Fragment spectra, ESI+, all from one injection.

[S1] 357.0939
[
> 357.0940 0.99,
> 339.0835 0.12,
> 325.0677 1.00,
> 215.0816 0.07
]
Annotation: Likely formula C15H20N2O4S2 ([M+H]+, ion C15H21N2O4S2+). Estimated probability 0.71. RT 4.8 min.
Structure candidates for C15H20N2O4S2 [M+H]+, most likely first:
  bisdethiobis(methylthio)gliotoxin, CSC1(CO)C(=O)N2C3C(=CC=CC3O)CC2(SC)C(=O)N1C (0.07)
  COCCN1C(=S)N(c2ccccc2OC)C2CS(=O)(=O)CC21 (0.04)
  not listed (0.89)
Assigned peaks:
  215.0816 C12H11N2O2+
  325.0677 C14H17N2O3S2+ (CH4O lost)
  339.0835 C15H19N2O3S2+ (H2O lost)
  357.0940 C15H21N2O4S2+ (precursor)

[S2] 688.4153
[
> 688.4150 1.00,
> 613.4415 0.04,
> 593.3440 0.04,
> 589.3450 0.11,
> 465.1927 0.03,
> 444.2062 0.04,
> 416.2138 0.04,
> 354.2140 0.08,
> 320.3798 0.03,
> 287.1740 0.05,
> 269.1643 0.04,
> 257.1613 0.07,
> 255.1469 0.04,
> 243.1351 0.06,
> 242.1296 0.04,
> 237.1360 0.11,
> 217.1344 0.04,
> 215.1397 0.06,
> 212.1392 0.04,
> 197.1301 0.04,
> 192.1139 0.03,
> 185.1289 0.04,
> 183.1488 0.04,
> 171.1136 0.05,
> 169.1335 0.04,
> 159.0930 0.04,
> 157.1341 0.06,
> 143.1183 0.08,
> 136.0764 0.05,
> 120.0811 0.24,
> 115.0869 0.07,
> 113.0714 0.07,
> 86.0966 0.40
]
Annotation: Likely formula C33H53N9O7 ([M+H]+, ion C33H54N9O7+). Likely class: Polypeptides. This scan alone may not settle the call. Estimated probability 0.87. RT 4.9 min.
Assigned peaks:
  86.0966 C5H12N+
  113.0714 C5H9N2O+
  115.0869 C5H11N2O+
  120.0811 C8H10N+
  136.0764 C8H10NO+
  143.1183 C7H15N2O+
  157.1341 C8H17N2O+
  169.1335 C9H17N2O+
  171.1136 C8H15N2O2+
  183.1488 C10H19N2O+
  185.1289 C9H17N2O2+
  192.1139 C10H14N3O+
  212.1392 C10H18N3O2+
  215.1397 C10H19N2O3+
  217.1344 C13H17N2O+
  242.1296 C14H16N3O+
  257.1613 C11H21N4O3+
  269.1643 C17H21N2O+
  287.1740 C13H19N8+
  444.2062 C16H28N8O7+•
  589.3450 C28H45N8O6+ (C5H9NO lost)
  688.4150 C33H54N9O7+ (precursor)

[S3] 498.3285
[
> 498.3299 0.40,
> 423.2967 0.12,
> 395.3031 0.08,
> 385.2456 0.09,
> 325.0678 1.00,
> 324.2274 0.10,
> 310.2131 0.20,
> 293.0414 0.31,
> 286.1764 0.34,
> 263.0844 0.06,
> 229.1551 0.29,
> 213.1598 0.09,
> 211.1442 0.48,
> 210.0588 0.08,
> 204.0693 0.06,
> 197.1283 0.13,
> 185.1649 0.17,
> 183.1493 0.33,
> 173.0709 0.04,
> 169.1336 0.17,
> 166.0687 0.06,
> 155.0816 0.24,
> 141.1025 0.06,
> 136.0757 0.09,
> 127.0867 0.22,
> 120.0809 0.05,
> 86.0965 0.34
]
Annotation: Likely formula C24H43N5O6 ([M+H]+, ion C24H44N5O6+). Likely class: Polypeptides. Estimated probability 0.99. RT 4.9 min.
Assigned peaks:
  86.0965 C5H12N+
  120.0809 C8H10N+
  127.0867 C6H11N2O+
  136.0757 C8H10NO+
  141.1025 C7H13N2O+
  155.0816 C7H11N2O2+
  169.1336 C9H17N2O+
  173.0709 C10H9N2O+
  183.1493 C10H19N2O+
  185.1649 C10H21N2O+
  197.1283 C10H17N2O2+
  211.1442 C11H19N2O2+
  213.1598 C11H21N2O2+
  229.1551 C11H21N2O3+
  286.1764 C13H24N3O4+
  310.2131 C16H28N3O3+
  324.2274 C17H30N3O3+
  385.2456 C18H33N4O5+
  395.3031 C21H39N4O3+
  423.2967 C22H39N4O4+ (C2H5NO2 lost)
  498.3299 C24H44N5O6+ (precursor)

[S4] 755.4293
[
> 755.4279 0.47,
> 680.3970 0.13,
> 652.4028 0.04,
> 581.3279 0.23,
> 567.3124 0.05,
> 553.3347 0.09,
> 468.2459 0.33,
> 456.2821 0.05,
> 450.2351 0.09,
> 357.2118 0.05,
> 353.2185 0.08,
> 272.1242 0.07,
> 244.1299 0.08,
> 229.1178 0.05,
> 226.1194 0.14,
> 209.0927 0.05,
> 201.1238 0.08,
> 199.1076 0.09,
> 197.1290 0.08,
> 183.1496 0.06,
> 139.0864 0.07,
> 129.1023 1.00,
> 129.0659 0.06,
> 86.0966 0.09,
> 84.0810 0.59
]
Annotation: Neutral losses: C2H5NO2 to 680.3970. Fragments with one fitting formula: 129.1023 C6H13N2O+, 129.0659 C5H9N2O2+, 86.0966 C5H12N+, 84.0810 C5H10N+. Possible markers: 84.0810 (lysine or pipecolate immonium). RT 4.9 min.

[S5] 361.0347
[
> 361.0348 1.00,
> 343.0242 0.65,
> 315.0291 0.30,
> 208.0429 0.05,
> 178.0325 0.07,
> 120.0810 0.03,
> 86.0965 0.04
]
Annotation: Neutral losses: H2O to 343.0242, CH2O2 to 315.0291. Fragments with one fitting formula: 86.0965 C5H12N+. Formula candidates: C12H13N2O9S+ (score 0.49, explains 88%). RT 4.9 min.

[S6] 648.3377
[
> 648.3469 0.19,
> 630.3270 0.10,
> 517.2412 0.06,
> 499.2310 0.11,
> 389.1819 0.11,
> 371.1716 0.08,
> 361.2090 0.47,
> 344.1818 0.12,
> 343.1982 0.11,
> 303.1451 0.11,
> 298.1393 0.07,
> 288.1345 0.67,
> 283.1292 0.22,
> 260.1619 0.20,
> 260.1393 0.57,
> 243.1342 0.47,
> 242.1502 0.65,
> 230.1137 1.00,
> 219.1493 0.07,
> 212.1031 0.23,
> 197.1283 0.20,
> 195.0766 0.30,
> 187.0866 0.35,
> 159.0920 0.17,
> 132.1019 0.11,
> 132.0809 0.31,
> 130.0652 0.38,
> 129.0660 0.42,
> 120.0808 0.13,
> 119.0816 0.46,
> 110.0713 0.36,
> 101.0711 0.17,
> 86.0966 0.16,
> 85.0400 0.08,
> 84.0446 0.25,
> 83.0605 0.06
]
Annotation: Likely formula C30H45N7O9 ([M+H]+, ion C30H46N7O9+). Estimated probability 0.86. RT 5.0 min.
Structure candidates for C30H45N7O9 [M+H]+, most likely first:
  CC(C)CC(NC(=O)C(CCC(N)=O)NC(=O)C(NC(=O)C(Cc1c[nH]c2ccccc12)NC(=O)C(N)C(C)O)C(C)O)C(=O)O (in silico) (0.10)
  not listed (0.90)
Assigned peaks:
  83.0605 C4H7N2+
  84.0446 C4H6NO+
  85.0400 C3H5N2O+
  86.0966 C5H12N+
  101.0711 C4H9N2O+
  110.0713 C5H8N3+
  119.0816 C4H11N2O2+
  120.0808 C8H10N+
  129.0660 C5H9N2O2+
  130.0652 C9H8N+
  132.0809 C9H10N+
  132.1019 C6H14NO2+
  159.0920 C10H11N2+
  187.0866 C11H11N2O+
  195.0766 C9H11N2O3+
  197.1283 C10H17N2O2+
  212.1031 C9H14N3O3+
  219.1493 C13H19N2O+
  230.1137 C9H16N3O4+
  242.1502 C11H20N3O3+
  243.1342 C11H19N2O4+
  260.1393 C14H18N3O2+
  288.1345 C15H18N3O3+
  298.1393 C13H20N3O5+
  361.2090 C15H29N4O6+
  630.3270 C30H44N7O8+ (H2O lost)

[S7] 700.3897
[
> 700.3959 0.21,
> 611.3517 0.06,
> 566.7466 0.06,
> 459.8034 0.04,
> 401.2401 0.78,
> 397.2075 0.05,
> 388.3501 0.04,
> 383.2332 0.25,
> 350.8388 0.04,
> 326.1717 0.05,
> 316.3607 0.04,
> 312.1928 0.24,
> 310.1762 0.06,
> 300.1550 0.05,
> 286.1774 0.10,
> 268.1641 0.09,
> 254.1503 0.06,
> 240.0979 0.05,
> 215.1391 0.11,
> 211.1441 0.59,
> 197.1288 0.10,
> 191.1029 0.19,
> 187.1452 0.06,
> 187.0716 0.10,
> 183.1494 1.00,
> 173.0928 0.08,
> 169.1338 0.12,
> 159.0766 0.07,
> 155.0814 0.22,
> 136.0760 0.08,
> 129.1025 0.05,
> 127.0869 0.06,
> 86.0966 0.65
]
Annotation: Fragments with one fitting formula: 169.1338 C9H17N2O+, 159.0766 C6H11N2O3+, 136.0760 C8H10NO+, 127.0869 C6H11N2O+, 86.0966 C5H12N+. Possible markers: 86.0966 (leucine or isoleucine immonium). RT 5.0 min.

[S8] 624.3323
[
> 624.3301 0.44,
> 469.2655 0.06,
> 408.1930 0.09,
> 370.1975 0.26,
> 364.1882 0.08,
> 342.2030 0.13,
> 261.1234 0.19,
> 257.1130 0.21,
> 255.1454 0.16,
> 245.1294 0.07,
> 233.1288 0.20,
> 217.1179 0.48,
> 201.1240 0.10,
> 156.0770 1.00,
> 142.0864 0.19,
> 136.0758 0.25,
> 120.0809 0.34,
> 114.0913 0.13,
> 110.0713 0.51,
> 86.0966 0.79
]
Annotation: Fragments with one fitting formula: 156.0770 C6H10N3O2+, 142.0864 C7H12NO2+, 120.0809 C8H10N+, 110.0713 C5H8N3+, 86.0966 C5H12N+. Possible markers: 120.0809 (phenylalanine immonium), 110.0713 (histidine immonium), 86.0966 (leucine or isoleucine immonium). RT 5.0 min.

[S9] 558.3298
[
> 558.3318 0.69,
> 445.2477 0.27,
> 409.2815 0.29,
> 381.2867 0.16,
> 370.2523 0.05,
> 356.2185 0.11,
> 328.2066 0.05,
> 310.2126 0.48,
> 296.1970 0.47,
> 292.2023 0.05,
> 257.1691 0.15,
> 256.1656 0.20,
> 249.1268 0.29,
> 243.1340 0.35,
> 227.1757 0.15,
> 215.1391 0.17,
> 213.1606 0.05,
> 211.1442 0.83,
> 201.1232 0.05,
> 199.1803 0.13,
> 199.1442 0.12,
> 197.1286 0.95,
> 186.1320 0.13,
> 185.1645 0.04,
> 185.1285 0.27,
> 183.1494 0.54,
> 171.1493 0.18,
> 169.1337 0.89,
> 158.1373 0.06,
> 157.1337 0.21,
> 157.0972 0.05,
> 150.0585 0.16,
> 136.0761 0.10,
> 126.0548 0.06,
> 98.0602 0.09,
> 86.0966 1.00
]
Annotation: Likely formula C26H47N5O6S ([M+H]+, ion C26H48N5O6S+). Estimated probability 0.82. RT 5.0 min.
Assigned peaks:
  86.0966 C5H12N+
  98.0602 C5H8NO+
  126.0548 C6H8NO2+
  136.0761 C8H10NO+
  150.0585 C5H12NO2S+
  157.0972 C7H13N2O2+
  157.1337 C8H17N2O+
  169.1337 C9H17N2O+
  171.1493 C9H19N2O+
  183.1494 C10H19N2O+
  185.1285 C9H17N2O2+
  185.1645 C10H21N2O+
  197.1286 C10H17N2O2+
  199.1442 C10H19N2O2+
  199.1803 C11H23N2O+
  201.1232 C9H17N2O3+
  211.1442 C11H19N2O2+
  213.1606 C11H21N2O2+
  215.1391 C10H19N2O3+
  227.1757 C12H23N2O2+
  243.1340 C11H19N2O4+
  256.1656 C12H22N3O3+
  257.1691 C13H25N2OS+
  292.2023 C16H26N3O2+
  296.1970 C15H26N3O3+
  310.2126 C16H28N3O3+
  328.2066 C16H30N3O2S+
  356.2185 C17H30N3O5+
  370.2523 C19H36N3O2S+
  381.2867 C20H37N4O3+
  409.2815 C21H37N4O4+
  445.2477 C20H37N4O5S+
  558.3318 C26H48N5O6S+ (precursor)

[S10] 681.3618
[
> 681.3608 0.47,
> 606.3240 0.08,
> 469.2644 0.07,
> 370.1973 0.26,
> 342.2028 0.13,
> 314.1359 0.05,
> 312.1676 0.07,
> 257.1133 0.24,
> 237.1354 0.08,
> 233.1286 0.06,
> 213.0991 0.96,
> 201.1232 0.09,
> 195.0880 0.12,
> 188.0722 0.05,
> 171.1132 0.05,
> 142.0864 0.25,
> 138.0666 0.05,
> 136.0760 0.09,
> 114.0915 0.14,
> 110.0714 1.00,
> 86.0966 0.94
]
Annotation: Fragments with one fitting formula: 142.0864 C7H12NO2+, 136.0760 C8H10NO+, 114.0915 C6H12NO+, 110.0714 C5H8N3+, 86.0966 C5H12N+. Possible markers: 110.0714 (histidine immonium), 86.0966 (leucine or isoleucine immonium). RT 5.0 min.

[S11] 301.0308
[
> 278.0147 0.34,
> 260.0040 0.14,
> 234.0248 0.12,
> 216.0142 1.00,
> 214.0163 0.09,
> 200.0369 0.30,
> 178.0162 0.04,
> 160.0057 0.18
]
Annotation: Likely iron adduct ion: FeC10H17N2O3S+. Estimated probability 0.71. RT 5.0 min.

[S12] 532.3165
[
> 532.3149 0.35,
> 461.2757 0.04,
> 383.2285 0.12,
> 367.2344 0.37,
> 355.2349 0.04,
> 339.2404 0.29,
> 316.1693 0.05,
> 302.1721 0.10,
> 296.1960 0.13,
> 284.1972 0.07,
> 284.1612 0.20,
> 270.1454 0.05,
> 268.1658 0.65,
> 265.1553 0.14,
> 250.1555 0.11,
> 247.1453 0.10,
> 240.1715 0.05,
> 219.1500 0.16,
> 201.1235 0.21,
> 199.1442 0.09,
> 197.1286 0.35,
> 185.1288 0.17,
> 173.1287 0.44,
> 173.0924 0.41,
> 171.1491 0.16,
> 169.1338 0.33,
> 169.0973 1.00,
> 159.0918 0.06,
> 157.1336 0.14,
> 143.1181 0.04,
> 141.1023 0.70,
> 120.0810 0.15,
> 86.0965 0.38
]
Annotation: Fragments with one fitting formula: 173.0924 C7H13N2O3+, 169.1338 C9H17N2O+, 159.0918 C10H11N2+, 120.0810 C8H10N+, 86.0965 C5H12N+. Possible markers: 120.0810 (phenylalanine immonium), 86.0965 (leucine or isoleucine immonium). Formula candidates: C32H42N3O4+ (score 0.14, explains 91%). RT 5.0 min.

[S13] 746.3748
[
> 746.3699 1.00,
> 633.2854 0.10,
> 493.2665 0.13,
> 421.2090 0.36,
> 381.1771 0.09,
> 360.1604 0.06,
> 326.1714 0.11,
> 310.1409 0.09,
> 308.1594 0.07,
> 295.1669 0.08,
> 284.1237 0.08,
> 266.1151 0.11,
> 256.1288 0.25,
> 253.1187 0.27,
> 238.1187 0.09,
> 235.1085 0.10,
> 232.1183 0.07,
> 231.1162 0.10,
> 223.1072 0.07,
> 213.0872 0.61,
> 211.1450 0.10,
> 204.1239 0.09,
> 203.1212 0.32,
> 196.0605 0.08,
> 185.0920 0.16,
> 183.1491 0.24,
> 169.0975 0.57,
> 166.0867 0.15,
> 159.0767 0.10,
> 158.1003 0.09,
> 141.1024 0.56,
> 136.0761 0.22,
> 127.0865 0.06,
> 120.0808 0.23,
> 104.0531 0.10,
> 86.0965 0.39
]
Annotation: Best ion formula, uncertain: C35H52N7O11+. Estimated probability 0.56. RT 5.0 min.
Assigned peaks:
  86.0965 C5H12N+
  120.0808 C8H10N+
  127.0865 C6H11N2O+
  136.0761 C8H10NO+
  141.1024 C7H13N2O+
  159.0767 C6H11N2O3+
  166.0867 C9H12NO2+
  169.0975 C8H13N2O2+
  183.1491 C10H19N2O+
  185.0920 C8H13N2O3+
  196.0605 C9H10NO4+
  211.1450 C11H19N2O2+
  213.0872 C9H13N2O4+
  223.1072 C11H15N2O3+
  231.1162 C18H15+
  232.1183 C10H18NO5+
  235.1085 C12H15N2O3+
  238.1187 C11H16N3O3+
  256.1288 C11H18N3O4+
  284.1237 C12H18N3O5+
  633.2854 C29H41N6O10+
  746.3699 C35H52N7O11+ (precursor)

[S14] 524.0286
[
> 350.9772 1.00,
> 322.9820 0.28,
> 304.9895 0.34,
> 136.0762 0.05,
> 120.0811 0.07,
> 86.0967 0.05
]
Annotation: Fragments with one fitting formula: 136.0762 C8H10NO+, 120.0811 C8H10N+. RT 5.0 min.

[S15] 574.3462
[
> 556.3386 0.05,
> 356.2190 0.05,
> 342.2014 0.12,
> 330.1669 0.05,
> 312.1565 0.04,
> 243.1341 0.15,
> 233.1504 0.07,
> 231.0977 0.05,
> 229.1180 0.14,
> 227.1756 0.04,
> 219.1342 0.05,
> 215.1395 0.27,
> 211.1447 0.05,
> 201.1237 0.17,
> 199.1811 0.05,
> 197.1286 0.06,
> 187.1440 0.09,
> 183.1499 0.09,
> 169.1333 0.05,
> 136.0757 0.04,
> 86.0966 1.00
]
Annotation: Fragments with one fitting formula: 86.0966 C5H12N+. Possible markers: 86.0966 (leucine or isoleucine immonium). Formula candidates: C31H48N3O7+ (score 0.26, explains 100%). RT 5.0 min.

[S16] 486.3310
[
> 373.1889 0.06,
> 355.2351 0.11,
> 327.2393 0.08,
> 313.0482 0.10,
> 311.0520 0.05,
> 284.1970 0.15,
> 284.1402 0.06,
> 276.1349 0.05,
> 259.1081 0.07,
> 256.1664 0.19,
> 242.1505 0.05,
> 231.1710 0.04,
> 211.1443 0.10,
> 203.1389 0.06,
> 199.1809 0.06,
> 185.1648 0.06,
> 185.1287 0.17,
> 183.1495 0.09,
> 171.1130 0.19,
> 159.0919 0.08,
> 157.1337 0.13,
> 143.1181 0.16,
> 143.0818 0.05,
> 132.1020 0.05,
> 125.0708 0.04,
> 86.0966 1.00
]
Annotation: Likely formula C23H43N5O6 ([M+H]+, ion C23H44N5O6+). Estimated probability 0.79. RT 5.0 min.
Assigned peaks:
  86.0966 C5H12N+
  125.0708 C6H9N2O+
  132.1020 C6H14NO2+
  143.0818 C6H11N2O2+
  143.1181 C7H15N2O+
  157.1337 C8H17N2O+
  159.0919 C10H11N2+
  171.1130 C8H15N2O2+
  183.1495 C10H19N2O+
  185.1287 C9H17N2O2+
  185.1648 C10H21N2O+
  199.1809 C11H23N2O+
  203.1389 C9H19N2O3+
  211.1443 C11H19N2O2+
  231.1710 C11H23N2O3+
  242.1505 C11H20N3O3+
  256.1664 C12H22N3O3+
  259.1081 C14H15N2O3+
  284.1970 C14H26N3O3+
  327.2393 C16H31N4O3+
  355.2351 C17H31N4O4+

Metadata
Species: Escherichia coli
MS platform: Q Exactive
This injection: strain: Nissle; material: culture extract; treatment: domoic acid; method: chelomics
Data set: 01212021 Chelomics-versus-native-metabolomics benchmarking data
Tags: siderophore, benchmarking, metal-binding, domoic acid
